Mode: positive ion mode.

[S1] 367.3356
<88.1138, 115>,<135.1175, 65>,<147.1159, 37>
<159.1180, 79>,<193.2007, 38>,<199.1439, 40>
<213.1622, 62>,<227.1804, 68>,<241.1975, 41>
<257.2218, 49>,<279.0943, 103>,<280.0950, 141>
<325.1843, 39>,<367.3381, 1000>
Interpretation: Low-mass fragments fit 159.1180 C12H15+, 135.1175 C10H15+. No confident formula. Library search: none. RT = 10.8 min

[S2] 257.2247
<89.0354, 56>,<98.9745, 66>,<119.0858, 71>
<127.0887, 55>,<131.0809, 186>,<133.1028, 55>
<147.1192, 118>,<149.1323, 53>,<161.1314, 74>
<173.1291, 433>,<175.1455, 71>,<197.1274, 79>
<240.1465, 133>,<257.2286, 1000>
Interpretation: Ion formula probably C19H29+. This scan alone may not settle the call. RT = 10.9 min

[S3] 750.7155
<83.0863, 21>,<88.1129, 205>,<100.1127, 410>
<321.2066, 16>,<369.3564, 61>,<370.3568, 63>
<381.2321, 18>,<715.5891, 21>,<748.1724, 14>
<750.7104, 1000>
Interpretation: Low-mass fragments fit 100.1127 C6H14N+, 88.1129 C5H14N+, 83.0863 C6H11+. No confident formula. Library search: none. RT = 11.0 min

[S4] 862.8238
<561.5189, 122>,<563.5345, 881>,<565.5549, 829> C37H73O3+
<575.5026, 225>,<577.5198, 278> C37H69O4+,<589.5540, 1000> C39H73O3+
<591.5673, 229> C39H75O3+,<603.5361, 159>,<605.5454, 99>
<743.6310, 66>,<761.5932, 73>,<785.6720, 63>
<845.7263, 113>,<845.8013, 187> C55H105O5+ loss of NH3
Interpretation: Ion formula probably C55H108NO5+. RT = 11.0 min

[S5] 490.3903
<55.0566, 13>,<83.0871, 49>,<88.1139, 22>
<100.1132, 663> C6H14N+,<149.0224, 24>,<369.3429, 36>
<369.3678, 21>,<370.3529, 133>,<391.2839, 60> C24H39O4+ loss of C6H13N
<490.3897, 1000> C30H52NO4+ precursor
Interpretation: Likely formula C30H51NO4 ([M+H]+, ion C30H52NO4+). Likely class: Steroids and steroid derivatives. This scan alone may not settle the call. Confidence 0.74. RT = 11.0 min

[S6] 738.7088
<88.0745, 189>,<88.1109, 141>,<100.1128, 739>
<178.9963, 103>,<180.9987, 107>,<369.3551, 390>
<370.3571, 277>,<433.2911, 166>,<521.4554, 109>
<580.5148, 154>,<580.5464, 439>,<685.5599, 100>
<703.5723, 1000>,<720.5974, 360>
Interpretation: Ion formula probably C50H92NO2+. This scan alone may not settle the call. RT = 11.1 min

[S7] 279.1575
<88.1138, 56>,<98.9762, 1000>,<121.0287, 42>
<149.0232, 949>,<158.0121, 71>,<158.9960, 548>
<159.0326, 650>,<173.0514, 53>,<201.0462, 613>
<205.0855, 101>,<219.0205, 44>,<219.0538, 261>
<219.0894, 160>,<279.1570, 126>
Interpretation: Reads as calcium adduct ion (CaC10H27N2O4+). Confidence 0.73. RT = 11.2 min

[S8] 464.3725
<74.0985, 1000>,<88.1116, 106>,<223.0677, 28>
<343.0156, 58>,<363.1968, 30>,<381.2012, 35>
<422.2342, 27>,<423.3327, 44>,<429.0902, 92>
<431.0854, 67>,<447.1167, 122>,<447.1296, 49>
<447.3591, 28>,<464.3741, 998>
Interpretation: Composition C28H50NO4+; not identified further. This scan alone may not settle the call. RT = 11.2 min

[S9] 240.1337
<84.0823, 26>,<85.0408, 285> C3H5N2O+ loss of C8H13NO2,<114.0289, 15>
<127.0868, 620> C6H11N2O+ loss of C5H7NO2,<149.0222, 40>,<156.0768, 21>
<164.0794, 22>,<180.9787, 146>,<195.1208, 19>
<198.0880, 90> C8H12N3O3+ loss of C3H6,<198.1254, 47>,<223.1163, 37>
<223.1576, 18>,<240.1347, 1000> C11H18N3O3+ precursor
Interpretation: Ion formula probably C11H18N3O3+. Confidence 0.59. RT = 11.5 min

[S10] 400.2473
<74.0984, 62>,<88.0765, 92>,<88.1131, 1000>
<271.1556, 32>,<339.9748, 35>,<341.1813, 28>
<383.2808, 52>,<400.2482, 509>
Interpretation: Low-mass fragments fit 88.1131 C5H14N+, 88.0765 C4H10NO+. Formula candidates: C24H34NO4+ (score 0.43, explains 45%). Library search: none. RT = 11.8 min

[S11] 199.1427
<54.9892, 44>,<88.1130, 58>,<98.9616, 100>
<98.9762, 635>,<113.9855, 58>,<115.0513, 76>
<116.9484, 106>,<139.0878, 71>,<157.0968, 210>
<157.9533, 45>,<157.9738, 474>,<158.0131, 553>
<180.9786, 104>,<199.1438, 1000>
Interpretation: Mass differences fit C3H6 to 157.0968. Low-mass fragments fit 139.0878 C7H11N2O+, 88.1130 C5H14N+. No confident formula. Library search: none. RT = 12.4 min

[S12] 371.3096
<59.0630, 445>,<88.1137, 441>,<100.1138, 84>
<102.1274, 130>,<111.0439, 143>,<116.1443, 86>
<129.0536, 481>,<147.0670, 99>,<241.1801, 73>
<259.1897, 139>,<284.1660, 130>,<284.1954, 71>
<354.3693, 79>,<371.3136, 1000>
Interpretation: Low-mass fragments fit 116.1443 C7H18N+, 102.1274 C6H16N+. No confident formula. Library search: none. RT = 12.6 min

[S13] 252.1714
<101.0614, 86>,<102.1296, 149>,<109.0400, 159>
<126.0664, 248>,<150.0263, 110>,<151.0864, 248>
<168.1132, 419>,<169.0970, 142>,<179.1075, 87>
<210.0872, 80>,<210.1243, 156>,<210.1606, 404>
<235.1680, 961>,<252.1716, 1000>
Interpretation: Mass differences fit C2H2O to 210.1606, C3H6 to 210.1243. Formula candidates: C13H22N3O2+ (score 0.08, explains 74%). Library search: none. RT = 12.7 min

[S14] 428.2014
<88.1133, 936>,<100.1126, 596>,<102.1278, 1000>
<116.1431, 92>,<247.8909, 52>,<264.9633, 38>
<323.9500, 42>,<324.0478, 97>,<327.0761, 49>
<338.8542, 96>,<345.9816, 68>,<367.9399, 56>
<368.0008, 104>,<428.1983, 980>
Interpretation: Low-mass fragments fit 116.1431 C7H18N+, 102.1278 C6H16N+, 100.1126 C6H14N+, 88.1133 C5H14N+. Formula candidates: C31H26NO+ (score 0.20, explains 46%). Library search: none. RT = 12.8 min

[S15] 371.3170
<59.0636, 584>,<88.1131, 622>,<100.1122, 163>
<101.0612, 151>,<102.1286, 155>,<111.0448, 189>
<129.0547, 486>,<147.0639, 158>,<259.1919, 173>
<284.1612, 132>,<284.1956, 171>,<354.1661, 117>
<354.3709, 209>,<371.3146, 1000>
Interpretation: Low-mass fragments fit 111.0448 C6H7O2+, 102.1286 C6H16N+, 100.1122 C6H14N+, 88.1131 C5H14N+. No confident formula. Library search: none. RT = 13.2 min

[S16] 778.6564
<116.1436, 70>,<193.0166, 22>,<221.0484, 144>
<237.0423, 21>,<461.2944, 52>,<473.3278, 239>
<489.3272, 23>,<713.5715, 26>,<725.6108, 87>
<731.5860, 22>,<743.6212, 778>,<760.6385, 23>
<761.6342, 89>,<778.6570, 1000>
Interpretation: Mass differences fit NH3 to 761.6342, H2O + NH3 to 743.6212. Low-mass fragments fit 116.1436 C7H18N+. No confident formula. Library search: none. RT = 13.4 min

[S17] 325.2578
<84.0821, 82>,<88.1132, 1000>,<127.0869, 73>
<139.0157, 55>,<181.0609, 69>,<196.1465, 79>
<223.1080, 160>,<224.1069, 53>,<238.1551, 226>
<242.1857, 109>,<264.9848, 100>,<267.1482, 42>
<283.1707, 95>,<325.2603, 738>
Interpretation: Low-mass fragments fit 88.1132 C5H14N+, 84.0821 C5H10N+. No confident formula. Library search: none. RT = 13.5 min

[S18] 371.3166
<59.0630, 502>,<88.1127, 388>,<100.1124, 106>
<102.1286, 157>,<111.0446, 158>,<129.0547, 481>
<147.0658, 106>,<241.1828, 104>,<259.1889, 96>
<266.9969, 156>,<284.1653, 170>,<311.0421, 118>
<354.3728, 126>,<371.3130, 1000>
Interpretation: Composition C22H43O4+; not identified further. This scan alone may not settle the call. RT = 14.0 min

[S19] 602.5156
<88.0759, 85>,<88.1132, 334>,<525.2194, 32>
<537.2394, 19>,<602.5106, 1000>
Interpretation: Low-mass fragments fit 88.1132 C5H14N+, 88.0759 C4H10NO+. Formula candidates: C38H68NO4+ (score 0.56, explains 69%). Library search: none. RT = 14.1 min

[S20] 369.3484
<88.1138, 62>,<133.1008, 27> C10H13+,<135.1165, 33> C10H15+
<147.1163, 55> C11H15+,<149.1342, 24>,<161.1324, 64> C12H17+
<175.1488, 27> C13H19+ loss of C14H26,<197.1255, 25>,<215.1789, 22> C16H23+ loss of C11H22
<243.2093, 26> C18H27+ loss of C9H18,<257.2274, 22> C19H29+ loss of C8H16,<310.1742, 28>
<352.1882, 32>,<369.3516, 1000> C27H45+ precursor
Interpretation: Ion formula probably C27H45+. Confidence 0.80. RT = 14.2 min

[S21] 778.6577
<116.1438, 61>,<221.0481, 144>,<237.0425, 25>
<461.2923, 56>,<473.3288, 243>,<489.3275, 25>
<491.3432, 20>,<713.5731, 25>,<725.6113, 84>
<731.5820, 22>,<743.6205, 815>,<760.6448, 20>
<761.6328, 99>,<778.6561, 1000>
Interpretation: Mass differences fit NH3 to 761.6328, H2O + NH3 to 743.6205. Low-mass fragments fit 116.1438 C7H18N+. No confident formula. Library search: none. RT = 14.4 min

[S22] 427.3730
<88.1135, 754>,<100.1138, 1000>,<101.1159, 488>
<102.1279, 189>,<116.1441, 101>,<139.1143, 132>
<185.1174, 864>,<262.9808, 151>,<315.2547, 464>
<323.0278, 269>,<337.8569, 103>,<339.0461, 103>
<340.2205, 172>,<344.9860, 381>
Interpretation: Low-mass fragments fit 116.1441 C7H18N+, 102.1279 C6H16N+. No confident formula. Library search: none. RT = 14.6 min

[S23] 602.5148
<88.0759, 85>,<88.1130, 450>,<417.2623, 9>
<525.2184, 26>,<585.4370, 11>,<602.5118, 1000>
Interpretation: Low-mass fragments fit 88.1130 C5H14N+, 88.0759 C4H10NO+. Formula candidates: C38H68NO4+ (score 0.69, explains 69%). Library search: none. RT = 14.8 min

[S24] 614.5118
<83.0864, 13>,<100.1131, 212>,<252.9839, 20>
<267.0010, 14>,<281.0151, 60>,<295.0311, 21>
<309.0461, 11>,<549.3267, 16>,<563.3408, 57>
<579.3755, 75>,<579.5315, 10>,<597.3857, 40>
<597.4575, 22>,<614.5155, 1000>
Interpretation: Low-mass fragments fit 100.1131 C6H14N+, 83.0864 C6H11+. No confident formula. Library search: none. RT = 15.2 min

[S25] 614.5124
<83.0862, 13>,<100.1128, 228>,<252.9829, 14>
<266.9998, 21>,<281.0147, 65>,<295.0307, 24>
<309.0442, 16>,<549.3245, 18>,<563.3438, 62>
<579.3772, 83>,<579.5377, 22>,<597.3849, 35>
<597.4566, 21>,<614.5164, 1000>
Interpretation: Low-mass fragments fit 100.1128 C6H14N+, 83.0862 C6H11+. No confident formula. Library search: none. RT = 15.9 min

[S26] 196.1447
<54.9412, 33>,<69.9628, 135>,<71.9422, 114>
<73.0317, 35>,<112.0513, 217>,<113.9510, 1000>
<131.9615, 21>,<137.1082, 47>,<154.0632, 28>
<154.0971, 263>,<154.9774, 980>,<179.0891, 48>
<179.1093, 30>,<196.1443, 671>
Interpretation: Ion formula probably C10H18N3O+. This ion alone may not settle the call. Much of the strong signal is not assigned to this ion. RT = 16.1 min

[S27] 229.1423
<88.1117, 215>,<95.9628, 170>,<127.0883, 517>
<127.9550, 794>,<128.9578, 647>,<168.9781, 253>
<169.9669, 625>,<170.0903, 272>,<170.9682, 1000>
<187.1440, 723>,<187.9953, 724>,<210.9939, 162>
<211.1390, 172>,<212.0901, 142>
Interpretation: Ion formula probably C12H21O4+. The call may need more than this one scan. Much of the strong signal is not assigned to this ion. RT = 16.3 min

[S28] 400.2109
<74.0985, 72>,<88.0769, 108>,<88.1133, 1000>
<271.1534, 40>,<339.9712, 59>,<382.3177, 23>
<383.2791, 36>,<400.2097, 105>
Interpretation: Formula candidates: C23H30NO5+ (score 0.53, explains 52%). The first would be C23H29NO5 as [M+H]+. Assuming C23H30NO5+: main product ions: 88.1133 C5H14N+, 88.0769 C4H10NO+. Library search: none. RT = 16.4 min

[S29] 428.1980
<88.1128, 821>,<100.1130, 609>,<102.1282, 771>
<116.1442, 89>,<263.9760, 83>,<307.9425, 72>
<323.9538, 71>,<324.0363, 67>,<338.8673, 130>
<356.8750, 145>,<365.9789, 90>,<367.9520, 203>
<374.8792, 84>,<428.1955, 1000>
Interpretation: Low-mass fragments fit 116.1442 C7H18N+, 102.1282 C6H16N+, 100.1130 C6H14N+, 88.1128 C5H14N+. Formula candidates: C24H31NO4P+ (score 0.16, explains 42%). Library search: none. RT = 16.7 min

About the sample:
Source: Homo sapiens
Method: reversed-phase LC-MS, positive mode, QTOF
Treatment: peak exercise
Material: plasma
Clinical group: healthy control
Study: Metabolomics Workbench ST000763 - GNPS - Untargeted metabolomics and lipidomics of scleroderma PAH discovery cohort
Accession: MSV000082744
